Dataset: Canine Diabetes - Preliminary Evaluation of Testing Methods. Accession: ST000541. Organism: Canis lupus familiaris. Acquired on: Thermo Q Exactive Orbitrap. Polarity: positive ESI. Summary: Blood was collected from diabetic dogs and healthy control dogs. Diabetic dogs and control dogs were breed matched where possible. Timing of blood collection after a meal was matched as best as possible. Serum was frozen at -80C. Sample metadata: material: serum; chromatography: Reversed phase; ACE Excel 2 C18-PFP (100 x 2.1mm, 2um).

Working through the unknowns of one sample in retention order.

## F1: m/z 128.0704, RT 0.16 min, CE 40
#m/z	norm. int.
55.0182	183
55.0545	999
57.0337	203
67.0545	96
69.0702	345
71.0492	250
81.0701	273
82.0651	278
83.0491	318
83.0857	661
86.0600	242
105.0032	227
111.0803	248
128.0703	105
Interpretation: Best ion formula, uncertain: C6H10NO2+. Confidence 0.78. The spectrum may be mixed.
Annotated peaks: m/z 55.0182 C3H3O+; m/z 55.0545 C4H7+; m/z 57.0337 C3H5O+; m/z 67.0545 C5H7+; m/z 69.0702 C5H9+; m/z 71.0492 C4H7O+; m/z 82.0651 C5H8N+; m/z 83.0491 C5H7O+; m/z 86.0600 C4H8NO+; m/z 128.0703 precursor

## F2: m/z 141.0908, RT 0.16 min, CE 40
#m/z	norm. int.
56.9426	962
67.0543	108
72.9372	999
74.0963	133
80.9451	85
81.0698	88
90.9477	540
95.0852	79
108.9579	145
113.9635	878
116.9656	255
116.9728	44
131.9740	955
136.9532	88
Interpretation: Likely formula C8H12O2 ([M+H]+, ion C8H13O2+). Much of the strong signal is not assigned to this ion. The spectrum may be mixed.

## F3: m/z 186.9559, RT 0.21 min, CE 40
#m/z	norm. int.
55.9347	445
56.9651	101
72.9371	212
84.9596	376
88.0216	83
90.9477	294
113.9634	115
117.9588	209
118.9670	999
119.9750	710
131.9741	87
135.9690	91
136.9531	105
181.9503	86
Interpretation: Reads as inorganic or metal-containing ion. This scan alone may not settle the call. Confidence 0.78. The spectrum may be mixed.

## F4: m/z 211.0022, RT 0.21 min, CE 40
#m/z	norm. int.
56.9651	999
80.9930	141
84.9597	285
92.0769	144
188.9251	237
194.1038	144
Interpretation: Reads as inorganic or metal-containing ion. Confidence 0.80.

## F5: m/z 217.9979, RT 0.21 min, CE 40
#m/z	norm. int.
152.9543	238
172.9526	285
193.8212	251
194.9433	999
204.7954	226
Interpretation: Reads as inorganic or metal-containing ion. Confidence 0.65.

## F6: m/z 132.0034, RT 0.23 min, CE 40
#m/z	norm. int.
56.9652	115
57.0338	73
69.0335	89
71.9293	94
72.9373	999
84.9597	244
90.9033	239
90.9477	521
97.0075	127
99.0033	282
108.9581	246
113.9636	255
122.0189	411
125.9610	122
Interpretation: Reads as inorganic or metal-containing ion. Confidence 0.80. The spectrum may be mixed.

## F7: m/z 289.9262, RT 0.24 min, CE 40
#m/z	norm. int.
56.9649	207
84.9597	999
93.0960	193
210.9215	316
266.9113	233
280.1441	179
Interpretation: Reads as inorganic or metal-containing ion. Confidence 0.65.

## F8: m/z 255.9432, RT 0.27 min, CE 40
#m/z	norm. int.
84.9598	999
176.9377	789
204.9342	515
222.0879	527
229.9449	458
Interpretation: Reads as inorganic or metal-containing ion. Confidence 0.65.

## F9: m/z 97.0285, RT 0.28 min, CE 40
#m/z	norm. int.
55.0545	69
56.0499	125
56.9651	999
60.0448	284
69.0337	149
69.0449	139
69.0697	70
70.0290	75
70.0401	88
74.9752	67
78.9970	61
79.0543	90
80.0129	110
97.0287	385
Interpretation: Best ion formula, uncertain: C5H5O2+. This ion alone may not settle the call.

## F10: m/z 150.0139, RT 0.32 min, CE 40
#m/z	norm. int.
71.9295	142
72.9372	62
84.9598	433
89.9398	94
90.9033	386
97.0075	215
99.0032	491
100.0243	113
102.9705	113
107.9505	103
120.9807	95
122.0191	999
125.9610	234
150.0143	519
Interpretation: Reads as inorganic or metal-containing ion. Confidence 0.80.

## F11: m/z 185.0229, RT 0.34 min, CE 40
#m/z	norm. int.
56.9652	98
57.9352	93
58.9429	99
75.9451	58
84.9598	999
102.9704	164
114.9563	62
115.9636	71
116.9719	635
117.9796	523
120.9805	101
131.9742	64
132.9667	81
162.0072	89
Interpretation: Reads as inorganic or metal-containing ion. Confidence 0.80. The spectrum may be mixed.

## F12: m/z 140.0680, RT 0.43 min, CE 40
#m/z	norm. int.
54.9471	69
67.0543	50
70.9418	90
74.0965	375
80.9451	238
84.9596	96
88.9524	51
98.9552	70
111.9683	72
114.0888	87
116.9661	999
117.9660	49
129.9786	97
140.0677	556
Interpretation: The ion is C5H11NNaO2+. This ion alone may not settle the call. Much of the strong signal is not assigned to this ion. The spectrum may be mixed.

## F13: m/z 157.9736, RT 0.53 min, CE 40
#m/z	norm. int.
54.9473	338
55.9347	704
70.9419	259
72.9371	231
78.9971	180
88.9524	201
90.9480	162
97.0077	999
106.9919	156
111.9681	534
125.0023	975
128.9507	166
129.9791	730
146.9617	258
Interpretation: Reads as inorganic or metal-containing ion. Confidence 0.80. The spectrum may be mixed.

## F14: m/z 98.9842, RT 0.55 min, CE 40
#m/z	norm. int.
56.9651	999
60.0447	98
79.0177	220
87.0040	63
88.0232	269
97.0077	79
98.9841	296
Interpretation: Best ion formula, uncertain: C2H4KO2+. This spectrum alone may not be enough to confirm it. Much of the strong signal is not assigned to this ion. The spectrum may be mixed.

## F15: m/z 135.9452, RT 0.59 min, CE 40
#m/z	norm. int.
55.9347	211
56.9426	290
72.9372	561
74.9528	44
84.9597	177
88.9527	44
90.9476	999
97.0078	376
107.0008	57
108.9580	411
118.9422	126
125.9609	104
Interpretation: Reads as inorganic or metal-containing ion. Confidence 0.80.

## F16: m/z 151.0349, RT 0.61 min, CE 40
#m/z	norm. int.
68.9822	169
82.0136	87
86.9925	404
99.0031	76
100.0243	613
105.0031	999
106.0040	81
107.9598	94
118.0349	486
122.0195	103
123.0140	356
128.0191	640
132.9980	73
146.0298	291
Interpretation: Reads as magnesium adduct ion (MgC5H7N2O2+). Confidence 0.70.

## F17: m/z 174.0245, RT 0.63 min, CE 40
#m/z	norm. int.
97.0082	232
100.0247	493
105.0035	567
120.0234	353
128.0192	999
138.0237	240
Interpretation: Precursor loses CH2O2 to 128.0192, C2H2O3 to 100.0247.

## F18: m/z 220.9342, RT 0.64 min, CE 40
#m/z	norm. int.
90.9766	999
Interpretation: Reads as inorganic or metal-containing ion. Confidence 0.65.

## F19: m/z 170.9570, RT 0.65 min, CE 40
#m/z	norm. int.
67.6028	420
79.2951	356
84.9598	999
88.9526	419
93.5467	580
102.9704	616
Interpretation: Reads as inorganic or metal-containing ion. Confidence 0.80.

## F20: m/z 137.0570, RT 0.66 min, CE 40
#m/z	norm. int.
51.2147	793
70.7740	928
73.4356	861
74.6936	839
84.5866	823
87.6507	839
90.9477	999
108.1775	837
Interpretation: The ion is C6H10NaO2+. This ion alone may not settle the call. Much of the strong signal is not assigned to this ion.

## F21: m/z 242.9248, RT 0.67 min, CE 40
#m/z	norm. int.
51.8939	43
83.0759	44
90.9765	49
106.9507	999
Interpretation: Reads as salt cluster ion (C3H3O6Na3K+). Confidence 0.97.

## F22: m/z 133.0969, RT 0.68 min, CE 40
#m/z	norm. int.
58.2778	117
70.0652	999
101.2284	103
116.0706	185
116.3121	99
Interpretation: [M+H]+ of C5H12N2O2; best candidate, uncertain: Ornithine, NCCCC(N)C(=O)O. Class: Carboxylic acids and derivatives. Confidence 0.67. The spectrum may be mixed.
Annotated peaks: m/z 70.0652 C4H8N+; m/z 116.0706 C5H10NO2+
Candidates for C5H12N2O2 [M+H]+, with the chance of each: Ornithine, NCCCC(N)C(=O)O: 67%; not listed: 33%

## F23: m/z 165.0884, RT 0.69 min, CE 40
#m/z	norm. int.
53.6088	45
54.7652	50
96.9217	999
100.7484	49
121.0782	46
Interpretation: Best ion formula, uncertain: C8H14NaO2+. This ion alone may not settle the call. Much of the strong signal is not assigned to this ion. The spectrum may be mixed.

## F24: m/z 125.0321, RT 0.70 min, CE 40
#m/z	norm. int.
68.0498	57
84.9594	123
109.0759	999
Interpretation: Not annotated.

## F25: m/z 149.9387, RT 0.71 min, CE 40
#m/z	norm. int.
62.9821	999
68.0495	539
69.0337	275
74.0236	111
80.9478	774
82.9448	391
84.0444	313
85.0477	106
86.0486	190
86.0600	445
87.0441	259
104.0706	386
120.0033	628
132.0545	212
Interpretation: No confident match or formula. The spectrum may be mixed.

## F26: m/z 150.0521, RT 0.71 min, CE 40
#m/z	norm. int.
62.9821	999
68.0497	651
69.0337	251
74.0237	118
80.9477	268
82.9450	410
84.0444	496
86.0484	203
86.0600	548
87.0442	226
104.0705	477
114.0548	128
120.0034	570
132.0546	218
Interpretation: No confident match or formula. The spectrum may be mixed.

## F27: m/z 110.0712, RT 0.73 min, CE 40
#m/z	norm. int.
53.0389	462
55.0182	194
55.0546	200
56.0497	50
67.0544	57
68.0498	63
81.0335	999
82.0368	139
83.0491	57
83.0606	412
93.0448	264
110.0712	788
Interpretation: The ion is C5H8N3+. May be an in-source fragment. Confidence 0.96.
Annotated peaks: m/z 53.0389 C4H5+; m/z 55.0546 C4H7+; m/z 56.0497 C3H6N+; m/z 68.0498 C4H6N+; m/z 83.0606 C4H7N2+; m/z 93.0448 C5H5N2+; m/z 110.0712 precursor

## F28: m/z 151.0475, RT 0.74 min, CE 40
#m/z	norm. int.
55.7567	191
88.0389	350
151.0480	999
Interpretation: Likely formula C5H8N2O2 ([M+Na]+, ion C5H8N2NaO2+). This ion alone may not settle the call. Confidence 0.76.
Annotated peaks: m/z 88.0389 C3H6NO2+; m/z 151.0480 precursor

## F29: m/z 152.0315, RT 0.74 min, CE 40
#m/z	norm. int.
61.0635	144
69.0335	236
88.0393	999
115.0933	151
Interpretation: Best ion formula, uncertain: C5H7NNaO3+. Confidence 0.51.
Annotated peaks: m/z 69.0335 C4H5O+; m/z 88.0393 C3H6NO2+
Candidates for C5H7NO3 [M+Na]+, with the chance of each: Pyroglutamic acid, O=C1CCC(C(=O)O)N1: 15%; not listed: 85%
